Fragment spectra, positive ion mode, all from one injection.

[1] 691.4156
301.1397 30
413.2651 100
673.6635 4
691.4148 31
Tentative composition C40H60NaO8+. A better scan would help confirm this. Confidence 0.90. Observed at 8.8 min.
Peak assignments: 301.1397 = C16H22NaO4+; 413.2651 = C24H38NaO4+; 691.4148 = precursor

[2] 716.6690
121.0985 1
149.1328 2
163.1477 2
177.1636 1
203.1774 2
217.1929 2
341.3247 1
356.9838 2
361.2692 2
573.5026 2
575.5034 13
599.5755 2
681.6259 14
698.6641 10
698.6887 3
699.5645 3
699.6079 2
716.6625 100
By mass alone: 163.1477 C12H19+, 149.1328 C11H17+. No confident formula. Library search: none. Observed at 9.5 min.

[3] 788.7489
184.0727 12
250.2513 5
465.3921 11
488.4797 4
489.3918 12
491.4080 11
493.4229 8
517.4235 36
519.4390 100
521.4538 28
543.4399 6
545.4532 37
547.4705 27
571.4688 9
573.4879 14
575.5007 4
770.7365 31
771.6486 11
Tentative composition C51H98NO4+. Confidence 0.50. Observed at 9.5 min.
Peak assignments: 184.0727 = C9H12O4+•; 250.2513 = C17H32N+; 465.3921 = C29H53O4+; 488.4797 = C33H62NO+; 491.4080 = C31H55O4+; 493.4229 = C31H57O4+; 519.4390 = C33H59O4+; 521.4538 = C33H61O4+; 547.4705 = C35H63O4+; 575.5007 = C37H67O4+; 770.7365 = C51H96NO3+

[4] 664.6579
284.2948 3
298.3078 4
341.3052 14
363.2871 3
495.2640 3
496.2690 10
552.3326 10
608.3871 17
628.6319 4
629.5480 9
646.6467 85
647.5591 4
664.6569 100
A weak lead: Cer 43:1;O2, C43H85NO3, [M+H]+. Confidence 0.53. Observed at 8.8 min.
Peak assignments: 341.3052 = C21H41O3+; 646.6467 = C43H84NO2+; 664.6569 = precursor

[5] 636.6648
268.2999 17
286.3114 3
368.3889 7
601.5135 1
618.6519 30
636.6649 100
[M+H]+ of C42H85NO2; a weak lead is N-[(2S,3R)-3-hydroxyoctadecan-2-yl]tetracosanamide, CCCCCCCCCCCCCCCCCCCCCCCC(=O)NC(C)C(O)CCCCCCCCCCCCCCC or something close to it. Confidence 0.53. Observed at 9.3 min.
Peak assignments: 268.2999 = C18H38N+; 286.3114 = C18H40NO+; 368.3889 = C24H50NO+; 618.6519 = C42H84NO+; 636.6649 = precursor
Chance of each structure for C42H85NO2 [M+H]+: N-[(2S,3R)-3-hydroxyoctadecan-2-yl]tetracosanamide, CCCCCCCCCCCCCCCCCCCCCCCC(=O)NC(C)C(O)CCCCCCCCCCCCCCC 53%; N-(1-hydroxyoctadecan-2-yl)tetracosanamide, CCCCCCCCCCCCCCCCCCCCCCCC(=O)NC(CO)CCCCCCCCCCCCCCCC 5%; something else 42%

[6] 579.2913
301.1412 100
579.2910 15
Tentative composition C32H44NaO8+. A better scan would help confirm this. Confidence 0.77. Observed at 9.4 min.
Peak assignments: 301.1412 = C16H22NaO4+; 579.2910 = precursor

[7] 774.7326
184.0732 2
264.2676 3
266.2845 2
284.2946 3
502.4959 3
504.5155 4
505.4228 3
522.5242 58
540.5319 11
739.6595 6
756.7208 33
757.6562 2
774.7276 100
Likely formula C50H95NO4 ([M+H]+, ion C50H96NO4+). A better scan would help confirm this. Confidence 0.76. Observed at 9.4 min.
Peak assignments: 264.2676 = C18H34N+; 284.2946 = C18H38NO+; 502.4959 = C34H64NO+; 504.5155 = C34H66NO+; 505.4228 = C32H57O4+; 522.5242 = C34H68NO2+; 540.5319 = C34H70NO3+; 756.7208 = C50H94NO3+; 774.7276 = precursor

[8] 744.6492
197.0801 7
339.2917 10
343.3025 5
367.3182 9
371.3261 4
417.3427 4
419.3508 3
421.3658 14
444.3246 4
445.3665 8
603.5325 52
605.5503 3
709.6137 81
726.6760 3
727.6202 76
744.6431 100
Mass differences fit NH3 to 727.6202, H2O + NH3 to 709.6137. Ranked ion formulas (unconfirmed): C47H86NO5+, score 0.85. If right, neutral C47H82O5, [M+NH4]+. Under C47H86NO5+: peaks explained: 727.6202 C47H83O5+, 709.6137 C47H81O4+, 603.5325 C39H71O4+, 445.3665 C29H49O3+, 421.3658 C27H49O3+, 367.3182 C23H43O3+, 197.0801 C10H13O4+. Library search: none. Observed at 8.9 min.

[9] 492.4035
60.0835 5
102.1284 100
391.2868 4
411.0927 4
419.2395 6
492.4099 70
Ranked ion formulas (unconfirmed): C30H54NO4+, score 0.61. If right, neutral C30H53NO4, [M+H]+. Under C30H54NO4+: main product ions: 391.2868 C24H39O4+, 102.1284 C6H16N+. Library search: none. Observed at 9.1 min.

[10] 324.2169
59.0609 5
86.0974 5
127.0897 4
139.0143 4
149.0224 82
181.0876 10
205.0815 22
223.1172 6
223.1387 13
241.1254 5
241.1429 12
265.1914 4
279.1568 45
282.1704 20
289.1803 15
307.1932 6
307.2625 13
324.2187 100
Tentative composition C18H30NO4+. The call may need more than this one scan. Confidence 0.76. Observed at 9.1 min.
Peak assignments: 149.0224 = C8H5O3+; 241.1429 = C13H21O4+; 282.1704 = C15H24NO4+; 289.1803 = C18H25O3+; 324.2187 = precursor

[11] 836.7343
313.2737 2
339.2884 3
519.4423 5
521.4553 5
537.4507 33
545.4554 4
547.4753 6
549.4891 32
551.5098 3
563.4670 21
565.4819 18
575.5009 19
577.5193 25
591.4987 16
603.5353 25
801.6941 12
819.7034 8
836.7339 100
Likely formula C51H94O7 ([M+NH4]+, ion C51H98NO7+). Confidence 0.93. Observed at 9.1 min.
Peak assignments: 313.2737 = C19H37O3+; 339.2884 = C21H39O3+; 519.4423 = C33H59O4+; 521.4553 = C33H61O4+; 537.4507 = C33H61O5+; 547.4753 = C35H63O4+; 549.4891 = C35H65O4+; 563.4670 = C35H63O5+; 565.4819 = C35H65O5+; 575.5009 = C37H67O4+; 577.5193 = C37H69O4+; 591.4987 = C37H67O5+; 603.5353 = C39H71O4+; 801.6941 = C51H93O6+; 819.7034 = C51H95O7+; 836.7339 = precursor

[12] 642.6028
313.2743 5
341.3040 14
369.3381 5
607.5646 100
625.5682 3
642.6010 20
Tentative composition C39H80NO5+. Observed at 8.9 min.
Peak assignments: 313.2743 = C19H37O3+; 341.3040 = C21H41O3+; 369.3381 = C23H45O3+; 607.5646 = C39H75O4+; 642.6010 = precursor

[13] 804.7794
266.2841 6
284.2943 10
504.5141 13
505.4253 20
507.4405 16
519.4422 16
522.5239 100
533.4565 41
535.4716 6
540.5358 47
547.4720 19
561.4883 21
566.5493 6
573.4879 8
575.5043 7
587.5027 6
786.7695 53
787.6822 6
Tentative composition C52H102NO4+. Confidence 0.53. Observed at 9.7 min.
Peak assignments: 266.2841 = C18H36N+; 284.2943 = C18H38NO+; 504.5141 = C34H66NO+; 507.4405 = C32H59O4+; 522.5239 = C34H68NO2+; 535.4716 = C34H63O4+; 540.5358 = C34H70NO3+; 566.5493 = C36H72NO3+; 786.7695 = C52H100NO3+
Chance of each structure for C52H101NO4 [M+H]+: CCCCCCCCC=CCCCCCCCC(=O)OCC(NC(=O)CCCCCCCCCCCCCCC)C(O)CCCCCCCCCCCCCCC (in silico) 14%; something else 86%

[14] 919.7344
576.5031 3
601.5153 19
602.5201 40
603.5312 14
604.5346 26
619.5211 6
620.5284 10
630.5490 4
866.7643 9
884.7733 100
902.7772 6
Ion formula C57H100NaO7+; adduct and structure open. Another ion of the same compound would help confirm this. Observed at 9.5 min.

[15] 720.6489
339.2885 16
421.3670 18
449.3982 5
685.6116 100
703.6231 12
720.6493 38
Tentative composition C45H86NO5+. Observed at 9.0 min.
Peak assignments: 339.2885 = C21H39O3+; 421.3670 = C27H49O3+; 449.3982 = C29H53O3+; 685.6116 = C45H81O4+; 703.6231 = C45H83O5+; 720.6493 = precursor

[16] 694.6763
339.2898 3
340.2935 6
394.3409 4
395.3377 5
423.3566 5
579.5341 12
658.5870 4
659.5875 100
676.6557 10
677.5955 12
Likely inorganic or metal-containing ion. A better scan would help confirm this. Confidence 0.76. Observed at 8.6 min.

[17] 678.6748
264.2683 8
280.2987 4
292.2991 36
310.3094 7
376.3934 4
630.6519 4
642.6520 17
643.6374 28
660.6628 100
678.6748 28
A weak lead: Cer 44:1;O2, C44H87NO3, [M+H]+. Confidence 0.64. Observed at 9.3 min.
Peak assignments: 264.2683 = C18H34N+; 292.2991 = C20H38N+; 310.3094 = C20H40NO+; 376.3934 = C26H50N+; 630.6519 = C43H84NO+; 642.6520 = C44H84NO+; 643.6374 = C44H83O2+; 660.6628 = C44H86NO2+; 678.6748 = precursor

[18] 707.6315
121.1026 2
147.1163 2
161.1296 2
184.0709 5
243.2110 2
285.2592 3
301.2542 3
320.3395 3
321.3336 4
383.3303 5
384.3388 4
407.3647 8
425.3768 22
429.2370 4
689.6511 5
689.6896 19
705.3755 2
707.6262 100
By mass alone: 147.1163 C11H15+. No confident formula. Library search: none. Observed at 9.2 min.

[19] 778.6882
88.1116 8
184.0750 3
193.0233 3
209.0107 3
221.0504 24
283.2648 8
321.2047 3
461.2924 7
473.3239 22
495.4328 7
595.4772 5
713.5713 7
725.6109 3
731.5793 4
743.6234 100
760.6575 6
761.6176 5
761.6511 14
Tentative composition C48H92NO6+. A better scan would help confirm this. Observed at 9.0 min.

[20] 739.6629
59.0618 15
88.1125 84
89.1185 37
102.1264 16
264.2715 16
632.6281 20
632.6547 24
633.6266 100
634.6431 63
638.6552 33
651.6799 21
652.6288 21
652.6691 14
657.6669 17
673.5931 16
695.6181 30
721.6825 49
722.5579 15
By mass alone: 88.1125 C5H14N+. No confident formula. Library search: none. Observed at 8.9 min.

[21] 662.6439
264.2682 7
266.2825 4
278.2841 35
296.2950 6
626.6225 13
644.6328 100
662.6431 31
A weak lead: Cer 43:2;O2, C43H83NO3, [M+H]+. Confidence 0.59. Observed at 8.6 min.
Peak assignments: 264.2682 = C18H34N+; 278.2841 = C19H36N+; 296.2950 = C19H38NO+; 626.6225 = C43H80NO+; 644.6328 = C43H82NO2+; 662.6431 = precursor

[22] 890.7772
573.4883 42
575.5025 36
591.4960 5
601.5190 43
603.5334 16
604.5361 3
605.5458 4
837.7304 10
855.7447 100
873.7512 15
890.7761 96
Tentative composition C55H104NO7+. Observed at 9.2 min.
Peak assignments: 573.4883 = C37H65O4+; 575.5025 = C37H67O4+; 591.4960 = C37H67O5+; 601.5190 = C39H69O4+; 603.5334 = C39H71O4+; 837.7304 = C55H97O5+; 855.7447 = C55H99O6+; 873.7512 = C55H101O7+; 890.7761 = precursor

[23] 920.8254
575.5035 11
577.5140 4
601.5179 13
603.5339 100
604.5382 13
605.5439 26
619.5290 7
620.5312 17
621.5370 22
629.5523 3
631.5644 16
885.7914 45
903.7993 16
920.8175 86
Mass differences fit NH3 to 903.7993, H2O + NH3 to 885.7914. No confident formula. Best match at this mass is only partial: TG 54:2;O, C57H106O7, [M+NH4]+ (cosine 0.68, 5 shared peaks). Observed at 9.7 min.

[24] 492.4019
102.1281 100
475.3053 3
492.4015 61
Tentative composition C30H54NO4+. A better scan would help confirm this. Confidence 0.77. Observed at 8.7 min.

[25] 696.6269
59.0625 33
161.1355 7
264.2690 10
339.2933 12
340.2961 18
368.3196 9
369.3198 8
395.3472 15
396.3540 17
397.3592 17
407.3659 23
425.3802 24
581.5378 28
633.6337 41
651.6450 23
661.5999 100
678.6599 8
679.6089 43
Ion formula C46H82NO3+; adduct and structure open. A better scan would help confirm this. Observed at 8.8 min.

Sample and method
Source: Homo sapiens
This injection: method: positive mode QTOF; time: 24 hours; dose: 200 uM; genotype: mock; material: cells; strain: HuH-7_Lok; medium: delipidated serum DMEM; treatment: BSA-oleic acid
Dataset: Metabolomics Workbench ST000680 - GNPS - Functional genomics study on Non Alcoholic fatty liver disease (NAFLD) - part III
